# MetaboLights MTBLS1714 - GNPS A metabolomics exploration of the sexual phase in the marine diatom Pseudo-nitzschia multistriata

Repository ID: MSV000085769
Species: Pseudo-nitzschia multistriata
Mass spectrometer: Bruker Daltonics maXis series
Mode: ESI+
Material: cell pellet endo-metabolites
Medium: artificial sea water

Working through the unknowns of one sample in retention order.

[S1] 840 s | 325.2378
[67.0541:0.69] C5H7+
[77.0385:0.24] C6H5+
[79.0541:0.73] C6H7+
[81.0699:0.81] C6H9+
[85.0647:0.15] C5H9O+
[91.0542:0.57] C7H7+
[93.0700:0.75] C7H9+
[95.0855:0.48] C7H11+
[105.0698:0.24] C8H9+
[107.0857:0.40] C8H11+
[109.1011:0.29] C8H13+
[119.0853:0.13] C9H11+
[121.1013:0.52] C9H13+
[123.1171:0.27] C9H15+
[131.0857:0.30] C10H11+
[133.1011:0.23] C10H13+
[135.1170:0.81] C10H15+
[137.1322:0.17] C10H17+
[145.1015:0.20] C11H13+
[147.1171:0.22] C11H15+
[149.1326:0.59] C11H17+
[159.1172:0.24] C12H15+
[173.1328:0.24] C13H17+
[205.1957:0.34] C15H25+
[215.1798:1.00] C16H23+
[216.1828:0.18]
[233.1902:0.86] C16H25O+ (loss of C3H8O3)
[234.1934:0.15]
What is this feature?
Probably MG 16:3, C19H32O4, as [M+H]+.

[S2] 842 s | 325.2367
[67.0542:0.62] C5H7+
[77.0384:0.19] C6H5+
[79.0543:0.73] C6H7+
[81.0699:0.64] C6H9+
[91.0543:0.49] C7H7+
[93.0698:0.78] C7H9+
[95.0856:0.46] C7H11+
[105.0699:0.22] C8H9+
[107.0855:0.39] C8H11+
[109.1013:0.26] C8H13+
[117.0699:0.14] C9H9+
[119.0856:0.17] C9H11+
[121.1012:0.43] C9H13+
[123.1169:0.25] C9H15+
[131.0855:0.24] C10H11+
[133.1014:0.24] C10H13+
[135.1168:0.76] C10H15+
[137.1329:0.13] C10H17+
[145.1012:0.16] C11H13+
[147.1170:0.20] C11H15+
[149.1328:0.66] C11H17+
[159.1169:0.27] C12H15+
[173.1325:0.19] C13H17+
[205.1951:0.28] C15H25+
[215.1795:1.00] C16H23+
[216.1834:0.21]
[233.1904:0.78] C16H25O+ (loss of C3H8O3)
[234.1927:0.14]
What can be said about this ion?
Probably MG 16:3, C19H32O4, as [M+H]+.

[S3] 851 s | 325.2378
[67.0542:0.46] C5H7+
[77.0385:0.21] C6H5+
[79.0543:0.68] C6H7+
[81.0702:0.53] C6H9+
[91.0542:0.53] C7H7+
[93.0701:0.61] C7H9+
[95.0859:0.30] C7H11+
[105.0702:0.29] C8H9+
[107.0857:0.33] C8H11+
[109.1016:0.18] C8H13+
[117.0702:0.13] C9H9+
[119.0856:0.12] C9H11+
[121.1013:0.44] C9H13+
[123.1171:0.15] C9H15+
[131.0857:0.28] C10H11+
[133.1016:0.18] C10H13+
[135.1174:0.80] C10H15+
[137.1325:0.13] C10H17+
[145.1012:0.17] C11H13+
[147.1174:0.20] C11H15+
[149.1327:0.60] C11H17+
[159.1169:0.22] C12H15+
[173.1328:0.20] C13H17+
[205.1955:0.31] C15H25+
[215.1796:1.00] C16H23+
[216.1824:0.13]
[233.1906:0.83] C16H25O+ (loss of C3H8O3)
[234.1937:0.14]
Which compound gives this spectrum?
Probably MG 16:3, C19H32O4, as [M+H]+.

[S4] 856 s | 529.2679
[67.0545:0.03]
[69.0701:0.03]
[71.0855:0.08] C5H11+
[81.0699:0.06] C6H9+
[83.0847:0.02]
[85.1010:0.04] C6H13+
[95.0856:0.11] C7H11+
[97.1010:0.04]
[109.1015:0.06] C8H13+
[111.1170:0.03]
[123.1166:0.03]
[137.1333:0.02]
[191.0010:0.03]
[193.1947:0.03]
[211.2058:0.70] C14H27O+
[212.2095:0.12]
[229.2163:0.10] C14H29O2+
[285.2427:1.00] C17H33O3+
[286.2455:0.16]
[287.2483:0.02]
[303.2522:0.05] C17H35O4+
Identity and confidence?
Probably SQMG 14:0, C23H44O11S, as [M+H]+.

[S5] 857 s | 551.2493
[86.0961:0.02]
[115.0367:0.03]
[124.9997:0.03]
[149.0212:0.03]
[184.0736:0.21] C9H12O4+•
[212.9829:0.03]
[230.9938:0.13]
[249.0036:0.07]
[325.2351:1.00] C17H34NaO4+
[326.2382:0.18]
[327.2421:0.03]
[341.0512:0.11] C9H18NaO10S+
[551.2468:0.07] C23H44NaO11S+ precursor
Which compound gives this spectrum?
Tentatively the lipid SQMG 14:0 (C23H44O11S, [M+Na]+).

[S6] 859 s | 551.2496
[115.0370:0.03]
[149.0213:0.04]
[184.0734:0.14] C9H12O4+•
[212.9842:0.02]
[230.9938:0.10]
[249.0046:0.07] C6H10NaO7S+
[325.2352:1.00] C17H34NaO4+
[326.2385:0.19]
[341.0516:0.08] C9H18NaO10S+
[551.2484:0.06] C23H44NaO11S+ precursor
What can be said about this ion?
Tentatively the lipid SQMG 14:0 (C23H44O11S, [M+Na]+).

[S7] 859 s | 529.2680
[67.0540:0.02]
[69.0699:0.02]
[71.0855:0.09] C5H11+
[81.0699:0.04] C6H9+
[83.0854:0.02]
[85.1011:0.07] C6H13+
[95.0855:0.12] C7H11+
[97.1013:0.04]
[109.1011:0.07] C8H13+
[111.1167:0.04] C8H15+
[123.1168:0.04]
[137.1328:0.03]
[191.0009:0.04] C6H7O5S+
[193.1950:0.03]
[211.2058:0.70] C14H27O+
[212.2090:0.10]
[229.2169:0.08] C14H29O2+
[285.2428:1.00] C17H33O3+
[286.2459:0.17]
[287.2488:0.02]
[303.2532:0.06] C17H35O4+
Identity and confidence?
Probably SQMG 14:0, C23H44O11S, as [M+H]+.

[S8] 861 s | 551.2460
[104.1067:0.03]
[115.0372:0.03]
[125.0009:0.02]
[149.0214:0.04]
[184.0736:0.12] C9H12O4+•
[230.9940:0.13] C6H8NaO6S+
[249.0046:0.07] C6H10NaO7S+
[325.2358:1.00] C17H34NaO4+
[326.2389:0.16]
[327.2423:0.03]
[341.0513:0.11] C9H18NaO10S+
[551.2494:0.06] C23H44NaO11S+ precursor
Which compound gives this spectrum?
Tentatively the lipid SQMG 14:0 (C23H44O11S, [M+Na]+).

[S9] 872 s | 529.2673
[67.0539:0.03]
[71.0852:0.08] C5H11+
[81.0699:0.05] C6H9+
[85.1010:0.05] C6H13+
[95.0858:0.10] C7H11+
[109.1019:0.04] C8H13+
[111.1171:0.03]
[123.1177:0.03]
[137.1336:0.03]
[191.0008:0.03]
[211.2059:0.67] C14H27O+
[212.2091:0.10]
[229.2166:0.09] C14H29O2+
[285.2427:1.00] C17H33O3+
[286.2465:0.16]
[303.2520:0.04]
Identity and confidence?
Probably SQMG 14:0, C23H44O11S, as [M+H]+.

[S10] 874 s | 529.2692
[71.0854:0.06] C5H11+
[81.0699:0.07] C6H9+
[85.1016:0.07] C6H13+
[95.0858:0.11] C7H11+
[109.1007:0.06] C8H13+
[123.1169:0.04] C9H15+
[137.1324:0.04]
[193.1947:0.04] C14H25+
[195.0023:0.05]
[211.2056:0.68] C14H27O+
[212.2087:0.11]
[229.2155:0.08] C14H29O2+
[285.2426:1.00] C17H33O3+
[286.2458:0.22]
[303.2530:0.05] C17H35O4+
Best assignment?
Tentatively the lipid SQMG 14:0 (C23H44O11S, [M+H]+).

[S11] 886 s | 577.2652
[184.0739:0.03]
[230.9932:0.09]
[249.0036:0.06]
[341.0523:0.11]
[351.2509:1.00] C19H36NaO4+
[352.2538:0.18]
[511.2852:0.05]
[577.2636:0.10] C25H46NaO11S+ precursor
Identity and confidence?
Tentatively the lipid SQMG 16:1 (C25H46O11S, [M+Na]+).

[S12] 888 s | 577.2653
[184.0741:0.14] C9H12O4+•
[230.9939:0.11]
[249.0029:0.05]
[341.0513:0.14] C9H18NaO10S+
[351.2511:1.00] C19H36NaO4+
[352.2538:0.17]
[511.2888:0.08] C25H44NaO9+ (loss of H2O2S)
[577.2623:0.08] C25H46NaO11S+ precursor
Identity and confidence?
Tentatively the lipid SQMG 16:1 (C25H46O11S, [M+Na]+).

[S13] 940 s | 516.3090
[71.0726:0.03]
[86.0964:0.19] C5H12N+
[98.9842:0.05] H4O4P+
[104.1070:0.59] C5H14NO+
[105.1097:0.03]
[124.9997:0.15] C2H6O4P+
[146.9818:0.02]
[184.0733:1.00] C5H15NO4P+
[185.0770:0.06]
[258.1106:0.03]
[455.2170:0.02]
[498.2984:0.05] C26H45NO6P+ (loss of H2O)
[516.3078:0.19] C26H47NO7P+ precursor
Which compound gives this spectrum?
Tentatively the lipid LPC 18:4 (C26H46NO7P, [M+H]+).

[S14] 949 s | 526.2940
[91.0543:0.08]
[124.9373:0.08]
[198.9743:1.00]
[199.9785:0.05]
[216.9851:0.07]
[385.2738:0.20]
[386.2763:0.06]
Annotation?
Tentative composition C27H45NO7P+.

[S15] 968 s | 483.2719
[67.0541:0.03]
[69.0699:0.03]
[81.0695:0.03]
[83.0857:0.02]
[95.0856:0.03]
[98.9844:0.12] H4O4P+
[121.1023:0.02]
[155.0110:0.07] C3H8O5P+
[173.0210:0.03]
[237.2222:0.04]
[311.2582:1.00] C19H35O3+
[312.2617:0.22]
[313.2655:0.02]
[447.2513:0.02]
Identity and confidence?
Tentatively the lipid LPG 16:1 (C22H43O9P, [M+H]+).

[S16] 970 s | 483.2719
[69.0699:0.05] C5H9+
[81.0702:0.03]
[83.0856:0.02]
[95.0859:0.02]
[98.9844:0.11] H4O4P+
[155.0107:0.08] C3H8O5P+
[173.0209:0.03]
[237.2213:0.05] C16H29O+
[247.0582:0.03]
[311.2583:1.00] C19H35O3+
[312.2620:0.21]
[313.2641:0.02]
Annotation?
Tentatively the lipid LPG 16:1 (C22H43O9P, [M+H]+).

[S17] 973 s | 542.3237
[86.0964:0.12] C5H12N+
[125.0000:0.12] C2H6O4P+
[184.0736:1.00] C5H15NO4P+
[185.0770:0.05]
Which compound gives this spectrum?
The ion is C28H49NO7P+. Class: Glycerophospholipids.

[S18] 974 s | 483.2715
[67.0544:0.03]
[69.0699:0.04] C5H9+
[83.0851:0.03]
[98.9840:0.13] H4O4P+
[121.1018:0.02]
[155.0104:0.10] C3H8O5P+
[237.2217:0.04] C16H29O+
[247.0592:0.02]
[311.2584:1.00] C19H35O3+
[312.2618:0.24]
[313.2641:0.03]
Which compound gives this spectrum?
Tentatively the lipid LPG 16:1 (C22H43O9P, [M+H]+).

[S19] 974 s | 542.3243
[86.0963:0.13] C5H12N+
[98.9840:0.02]
[125.0001:0.11] C2H6O4P+
[184.0734:1.00] C5H15NO4P+
[185.0766:0.05]
Identity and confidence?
The ion is C28H49NO7P+. Class: Glycerophospholipids.
